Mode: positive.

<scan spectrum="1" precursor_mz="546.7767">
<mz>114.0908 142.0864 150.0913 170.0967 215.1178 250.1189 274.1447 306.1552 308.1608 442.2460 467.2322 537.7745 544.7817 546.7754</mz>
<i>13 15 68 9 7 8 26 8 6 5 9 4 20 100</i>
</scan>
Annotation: By mass alone: 150.0913 C9H12NO+, 142.0864 C7H12NO2+, 114.0908 C6H12NO+. No confident formula. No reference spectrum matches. Retention time: 9.4 min.

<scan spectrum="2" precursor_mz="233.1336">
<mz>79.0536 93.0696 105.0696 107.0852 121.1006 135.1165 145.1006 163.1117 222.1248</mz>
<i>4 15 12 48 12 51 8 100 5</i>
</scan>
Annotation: By mass alone: 145.1006 C11H13+, 135.1165 C10H15+, 121.1006 C9H13+, 107.0852 C8H11+, 105.0696 C8H9+, 93.0696 C7H9+. Formula candidates: C15H18FO+, score 0.08. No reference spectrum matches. Retention time: 8.3 min.

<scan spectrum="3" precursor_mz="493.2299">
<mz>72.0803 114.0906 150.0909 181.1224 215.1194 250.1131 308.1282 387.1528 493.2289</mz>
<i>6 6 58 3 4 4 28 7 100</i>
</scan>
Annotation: By mass alone: 150.0909 C9H12NO+, 72.0803 C4H10N+. No confident formula. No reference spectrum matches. Retention time: 8.0 min.

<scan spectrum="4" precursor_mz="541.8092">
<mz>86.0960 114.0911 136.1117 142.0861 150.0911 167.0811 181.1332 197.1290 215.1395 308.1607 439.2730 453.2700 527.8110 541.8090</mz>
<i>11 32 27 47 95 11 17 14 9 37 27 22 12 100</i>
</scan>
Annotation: By mass alone: 167.0811 C8H11N2O2+, 150.0911 C9H12NO+, 142.0861 C7H12NO2+, 136.1117 C9H14N+, 114.0911 C6H12NO+, 86.0960 C5H12N+. No confident formula. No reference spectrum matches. Retention time: 10.1 min.

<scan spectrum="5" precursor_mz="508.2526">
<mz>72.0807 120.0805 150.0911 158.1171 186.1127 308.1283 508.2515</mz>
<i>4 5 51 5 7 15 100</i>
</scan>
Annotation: By mass alone: 158.1171 C8H16NO2+, 150.0911 C9H12NO+, 120.0805 C8H10N+, 72.0807 C4H10N+. No confident formula. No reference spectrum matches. Retention time: 9.3 min.

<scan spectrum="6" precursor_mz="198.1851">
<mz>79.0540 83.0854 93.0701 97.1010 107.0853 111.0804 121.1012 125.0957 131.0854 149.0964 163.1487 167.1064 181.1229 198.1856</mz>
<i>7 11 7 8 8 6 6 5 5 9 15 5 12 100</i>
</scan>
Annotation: The ion is C12H24NO+. Estimated probability 0.91. Retention time: 10.7 min.
Peak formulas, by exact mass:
- 198.1856 C12H24NO+ (precursor)
- 125.0957 C8H13O+
- 121.1012 C9H13+
- 111.0804 C7H11O+
- 107.0853 C8H11+
- 97.1010 C7H13+
- 93.0701 C7H9+
- 83.0854 C6H11+
- 79.0540 C6H7+

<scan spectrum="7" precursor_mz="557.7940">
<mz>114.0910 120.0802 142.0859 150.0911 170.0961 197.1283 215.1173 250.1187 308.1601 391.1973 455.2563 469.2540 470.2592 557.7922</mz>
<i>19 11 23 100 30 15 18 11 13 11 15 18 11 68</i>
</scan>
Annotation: By mass alone: 170.0961 C12H12N+, 150.0911 C9H12NO+, 142.0859 C7H12NO2+, 120.0802 C8H10N+, 114.0910 C6H12NO+. No confident formula. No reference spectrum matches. Retention time: 10.5 min.

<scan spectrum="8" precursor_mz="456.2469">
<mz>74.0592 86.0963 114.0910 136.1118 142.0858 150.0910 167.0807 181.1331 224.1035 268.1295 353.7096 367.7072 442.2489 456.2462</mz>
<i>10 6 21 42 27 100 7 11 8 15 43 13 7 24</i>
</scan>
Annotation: By mass alone: 150.0910 C9H12NO+, 142.0858 C7H12NO2+, 136.1118 C9H14N+, 114.0910 C6H12NO+, 86.0963 C5H12N+, 74.0592 C3H8NO+. No confident formula. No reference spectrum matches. Retention time: 8.5 min.

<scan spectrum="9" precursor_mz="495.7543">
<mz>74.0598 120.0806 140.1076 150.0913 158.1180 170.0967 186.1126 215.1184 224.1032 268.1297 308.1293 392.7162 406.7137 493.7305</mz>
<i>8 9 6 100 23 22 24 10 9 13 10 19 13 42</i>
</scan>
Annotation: By mass alone: 150.0913 C9H12NO+, 120.0806 C8H10N+, 74.0598 C3H8NO+. No confident formula. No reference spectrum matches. Retention time: 8.6 min.

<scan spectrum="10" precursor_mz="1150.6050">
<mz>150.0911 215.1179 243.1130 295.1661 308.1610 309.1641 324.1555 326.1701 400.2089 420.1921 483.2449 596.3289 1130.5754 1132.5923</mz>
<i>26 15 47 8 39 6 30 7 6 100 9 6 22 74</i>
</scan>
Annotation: Neutral losses: H2O to 1132.5923. By mass alone: 150.0911 C9H12NO+. No confident formula. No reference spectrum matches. Retention time: 9.5 min.

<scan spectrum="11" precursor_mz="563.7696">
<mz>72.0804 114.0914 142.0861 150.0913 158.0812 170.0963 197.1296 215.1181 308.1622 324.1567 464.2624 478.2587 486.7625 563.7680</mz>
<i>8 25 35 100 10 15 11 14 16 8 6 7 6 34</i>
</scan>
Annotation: By mass alone: 170.0963 C12H12N+, 158.0812 C7H12NO3+, 150.0913 C9H12NO+, 142.0861 C7H12NO2+, 114.0914 C6H12NO+, 72.0804 C4H10N+. No confident formula. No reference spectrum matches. Retention time: 9.5 min.

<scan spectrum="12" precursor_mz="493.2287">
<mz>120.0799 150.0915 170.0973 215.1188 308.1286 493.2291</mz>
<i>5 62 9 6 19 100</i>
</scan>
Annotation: By mass alone: 150.0915 C9H12NO+, 120.0799 C8H10N+. No confident formula. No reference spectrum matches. Retention time: 8.6 min.

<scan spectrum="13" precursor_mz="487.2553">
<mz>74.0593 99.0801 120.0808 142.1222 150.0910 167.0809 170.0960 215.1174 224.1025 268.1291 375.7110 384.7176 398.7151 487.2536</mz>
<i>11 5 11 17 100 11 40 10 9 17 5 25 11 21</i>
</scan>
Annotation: By mass alone: 170.0960 C12H12N+, 167.0809 C8H11N2O2+, 150.0910 C9H12NO+, 142.1222 C8H16NO+, 120.0808 C8H10N+, 99.0801 C6H11O+, 74.0593 C3H8NO+. No confident formula. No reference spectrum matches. Retention time: 9.7 min.

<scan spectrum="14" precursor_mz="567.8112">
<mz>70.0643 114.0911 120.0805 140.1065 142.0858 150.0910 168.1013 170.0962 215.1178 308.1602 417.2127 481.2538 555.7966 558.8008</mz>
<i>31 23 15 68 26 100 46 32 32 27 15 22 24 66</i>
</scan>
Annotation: By mass alone: 170.0962 C12H12N+, 150.0910 C9H12NO+, 142.0858 C7H12NO2+, 140.1065 C8H14NO+, 120.0805 C8H10N+, 114.0911 C6H12NO+, 70.0643 C4H8N+. No confident formula. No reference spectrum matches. Retention time: 10.4 min.

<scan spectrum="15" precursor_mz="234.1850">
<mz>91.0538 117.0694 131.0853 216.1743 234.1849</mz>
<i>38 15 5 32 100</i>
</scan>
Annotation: Likely formula C15H23NO ([M+H]+, ion C15H24NO+). Estimated probability 0.88. Retention time: 6.3 min.
Peak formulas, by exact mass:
- 234.1849 C15H24NO+ (precursor)
- 216.1743 C15H22N+
- 131.0853 C10H11+
- 117.0694 C9H9+
- 91.0538 C7H7+

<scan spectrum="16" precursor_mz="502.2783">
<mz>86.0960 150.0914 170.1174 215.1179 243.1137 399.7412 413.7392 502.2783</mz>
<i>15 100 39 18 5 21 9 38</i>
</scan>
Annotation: By mass alone: 170.1174 C9H16NO2+, 150.0914 C9H12NO+, 86.0960 C5H12N+. No confident formula. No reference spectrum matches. Retention time: 10.3 min.

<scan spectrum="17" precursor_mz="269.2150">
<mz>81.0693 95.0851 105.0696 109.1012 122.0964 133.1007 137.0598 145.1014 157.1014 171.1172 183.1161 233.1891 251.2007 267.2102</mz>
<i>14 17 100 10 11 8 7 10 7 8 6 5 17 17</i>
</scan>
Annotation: No confident formula. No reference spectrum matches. Retention time: 9.8 min.

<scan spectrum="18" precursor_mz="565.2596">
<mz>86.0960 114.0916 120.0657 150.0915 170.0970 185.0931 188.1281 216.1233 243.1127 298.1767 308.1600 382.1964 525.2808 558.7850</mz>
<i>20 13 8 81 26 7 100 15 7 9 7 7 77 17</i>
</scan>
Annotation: By mass alone: 150.0915 C9H12NO+, 120.0657 C4H10NO3+, 114.0916 C6H12NO+, 86.0960 C5H12N+. No confident formula. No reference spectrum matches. Retention time: 8.9 min.

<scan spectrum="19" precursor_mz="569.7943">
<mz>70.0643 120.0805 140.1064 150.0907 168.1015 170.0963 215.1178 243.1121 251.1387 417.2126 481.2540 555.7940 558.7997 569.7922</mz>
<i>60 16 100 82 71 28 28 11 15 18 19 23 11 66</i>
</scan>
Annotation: By mass alone: 170.0963 C12H12N+, 150.0907 C9H12NO+, 140.1064 C8H14NO+, 120.0805 C8H10N+, 70.0643 C4H8N+. No confident formula. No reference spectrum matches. Retention time: 10.2 min.

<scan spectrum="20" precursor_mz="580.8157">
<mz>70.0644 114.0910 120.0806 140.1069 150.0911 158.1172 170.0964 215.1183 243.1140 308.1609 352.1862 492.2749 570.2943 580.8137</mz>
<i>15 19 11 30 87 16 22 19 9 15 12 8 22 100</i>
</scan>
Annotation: By mass alone: 170.0964 C12H12N+, 158.1172 C8H16NO2+, 150.0911 C9H12NO+, 140.1069 C8H14NO+, 120.0806 C8H10N+, 114.0910 C6H12NO+, 70.0644 C4H8N+. No confident formula. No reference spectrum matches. Retention time: 10.3 min.

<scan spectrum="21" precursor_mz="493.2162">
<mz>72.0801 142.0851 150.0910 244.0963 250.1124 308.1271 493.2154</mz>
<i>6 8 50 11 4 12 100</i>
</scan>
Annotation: By mass alone: 150.0910 C9H12NO+, 72.0801 C4H10N+. No confident formula. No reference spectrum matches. Retention time: 7.5 min.

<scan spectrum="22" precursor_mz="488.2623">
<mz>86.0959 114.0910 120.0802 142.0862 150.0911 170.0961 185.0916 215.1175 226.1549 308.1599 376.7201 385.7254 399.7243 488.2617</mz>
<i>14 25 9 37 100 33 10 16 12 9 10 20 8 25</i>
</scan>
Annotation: By mass alone: 170.0961 C12H12N+, 150.0911 C9H12NO+, 142.0862 C7H12NO2+, 120.0802 C8H10N+, 114.0910 C6H12NO+, 86.0959 C5H12N+. No confident formula. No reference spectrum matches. Retention time: 9.3 min.

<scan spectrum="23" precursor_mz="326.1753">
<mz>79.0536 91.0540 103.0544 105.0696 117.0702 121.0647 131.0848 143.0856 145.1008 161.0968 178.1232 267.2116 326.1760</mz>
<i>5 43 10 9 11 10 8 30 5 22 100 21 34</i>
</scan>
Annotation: By mass alone: 145.1008 C11H13+, 143.0856 C11H11+, 131.0848 C10H11+, 121.0647 C8H9O+, 117.0702 C9H9+, 105.0696 C8H9+, 103.0544 C8H7+, 91.0540 C7H7+, 79.0536 C6H7+. No confident formula. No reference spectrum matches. Retention time: 10.0 min.

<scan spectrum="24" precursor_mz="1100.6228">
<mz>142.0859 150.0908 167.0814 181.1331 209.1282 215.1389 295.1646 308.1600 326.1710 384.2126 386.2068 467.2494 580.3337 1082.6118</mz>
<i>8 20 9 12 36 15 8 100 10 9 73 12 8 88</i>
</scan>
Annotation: Neutral losses: H2O to 1082.6118. By mass alone: 167.0814 C8H11N2O2+, 150.0908 C9H12NO+, 142.0859 C7H12NO2+. No confident formula. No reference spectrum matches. Retention time: 10.1 min.

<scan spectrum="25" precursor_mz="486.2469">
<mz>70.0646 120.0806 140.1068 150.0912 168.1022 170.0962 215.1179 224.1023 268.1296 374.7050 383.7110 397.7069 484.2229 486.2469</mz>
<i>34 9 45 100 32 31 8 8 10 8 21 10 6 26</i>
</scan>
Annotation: By mass alone: 170.0962 C12H12N+, 150.0912 C9H12NO+, 140.1068 C8H14NO+, 120.0806 C8H10N+, 70.0646 C4H8N+. No confident formula. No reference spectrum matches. Retention time: 9.0 min.

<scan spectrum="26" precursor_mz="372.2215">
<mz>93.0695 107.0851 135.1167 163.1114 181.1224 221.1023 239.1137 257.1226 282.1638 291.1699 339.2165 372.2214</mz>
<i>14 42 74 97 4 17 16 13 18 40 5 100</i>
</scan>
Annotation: By mass alone: 163.1114 C11H15O+, 135.1167 C10H15+, 107.0851 C8H11+, 93.0695 C7H9+. Formula candidates: C15H34NO9+, score 0.48. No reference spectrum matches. Retention time: 8.3 min.

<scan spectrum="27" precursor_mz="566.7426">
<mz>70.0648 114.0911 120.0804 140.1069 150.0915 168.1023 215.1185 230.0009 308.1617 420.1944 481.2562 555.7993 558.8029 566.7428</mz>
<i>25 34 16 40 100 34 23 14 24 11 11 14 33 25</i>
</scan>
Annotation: By mass alone: 150.0915 C9H12NO+, 140.1069 C8H14NO+, 120.0804 C8H10N+, 114.0911 C6H12NO+, 70.0648 C4H8N+. No confident formula. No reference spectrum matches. Retention time: 10.0 min.

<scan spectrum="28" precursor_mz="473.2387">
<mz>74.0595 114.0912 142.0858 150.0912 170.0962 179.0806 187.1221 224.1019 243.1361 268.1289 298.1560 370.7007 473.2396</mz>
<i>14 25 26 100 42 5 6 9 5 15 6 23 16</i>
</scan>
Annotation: By mass alone: 170.0962 C12H12N+, 150.0912 C9H12NO+, 142.0858 C7H12NO2+, 114.0912 C6H12NO+, 74.0595 C3H8NO+. Formula candidates: C24H33N4O6+, score 0.20. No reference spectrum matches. Retention time: 8.2 min.

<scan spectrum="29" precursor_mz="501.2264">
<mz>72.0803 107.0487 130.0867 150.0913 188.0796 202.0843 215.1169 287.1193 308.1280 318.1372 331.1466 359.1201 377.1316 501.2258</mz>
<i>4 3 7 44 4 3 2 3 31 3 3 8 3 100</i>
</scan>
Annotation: By mass alone: 150.0913 C9H12NO+, 107.0487 C7H7O+, 72.0803 C4H10N+. No confident formula. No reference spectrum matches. Retention time: 7.9 min.

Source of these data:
Species: Dichothrix
Acquired on: impact II
Preparation in this study: Organic extracts (MeOH; BuOH and EtOAc fractions of Dichothrix) analyzed by LC-MS/MS on a Bruker impact II.
Sample metadata: extract: ethyl acetate
Data set: Sea Urchin Feeding studies
Tags: cyanobacteria, algae, sea urchin, molassamide, dictyol B
